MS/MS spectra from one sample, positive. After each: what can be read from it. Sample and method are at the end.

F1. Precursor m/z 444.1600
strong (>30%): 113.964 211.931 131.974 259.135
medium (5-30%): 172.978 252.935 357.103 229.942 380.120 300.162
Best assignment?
Likely iron adduct ion: FeC18H34N3O4S+. (p = 0.55). RT = 338 s

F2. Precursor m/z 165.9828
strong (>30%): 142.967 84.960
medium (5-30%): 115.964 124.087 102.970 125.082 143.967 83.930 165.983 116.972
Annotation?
Likely inorganic or metal-containing ion. (p = 0.80). RT = 339 s

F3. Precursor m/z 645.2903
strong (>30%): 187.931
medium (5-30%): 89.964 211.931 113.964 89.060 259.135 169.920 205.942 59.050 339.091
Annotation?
Fragments with one fitting formula: 89.060 C4H9O2+, 59.050 C3H7O+. Often a marker: 89.060 (polyethylene glycol unit); isomers are possible. No formula scored well. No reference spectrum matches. RT = 337 s

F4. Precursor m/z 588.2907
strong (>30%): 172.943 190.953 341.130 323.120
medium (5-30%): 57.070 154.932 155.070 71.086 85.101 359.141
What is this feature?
Fragments with one fitting formula: 155.070 C8H11O3+, 85.101 C6H13+, 71.086 C5H11+, 57.070 C4H9+. No formula scored well. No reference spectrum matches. RT = 337 s

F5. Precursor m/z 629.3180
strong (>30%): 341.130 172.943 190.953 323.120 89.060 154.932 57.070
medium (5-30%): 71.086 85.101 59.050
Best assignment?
Fragments with one fitting formula: 89.060 C4H9O2+, 85.101 C6H13+, 71.086 C5H11+, 59.050 C3H7O+, 57.070 C4H9+. Often a marker: 89.060 (polyethylene glycol unit); isomers are possible. No formula scored well. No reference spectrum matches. RT = 339 s

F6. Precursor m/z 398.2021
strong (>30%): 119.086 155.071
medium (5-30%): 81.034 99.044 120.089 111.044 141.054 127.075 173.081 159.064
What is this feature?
Best ion formula, uncertain: C16H32NO10+. This ion alone may not settle the call. (p = 0.86). RT = 339 s

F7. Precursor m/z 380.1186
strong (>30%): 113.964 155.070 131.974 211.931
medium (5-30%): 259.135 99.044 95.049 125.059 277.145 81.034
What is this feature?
Fragments with one fitting formula: 155.070 C8H11O3+, 99.044 C5H7O2+, 95.049 C6H7O+, 81.034 C5H5O+. No formula scored well. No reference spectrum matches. RT = 337 s

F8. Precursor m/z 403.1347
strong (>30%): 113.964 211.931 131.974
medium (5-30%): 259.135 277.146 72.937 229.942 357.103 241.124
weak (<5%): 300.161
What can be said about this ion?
Likely iron adduct ion: FeC16H31N2O4S+. (p = 0.83). RT = 336 s

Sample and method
Source: Homo sapiens
Acquired on: Q Exactive
Preparation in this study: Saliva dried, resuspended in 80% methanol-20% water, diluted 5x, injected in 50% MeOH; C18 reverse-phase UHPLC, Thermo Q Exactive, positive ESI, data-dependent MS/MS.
Material: saliva
Extract: 80% methanol
Time: 10:00 h
Study: SEED - Saliva Dataset
MassIVE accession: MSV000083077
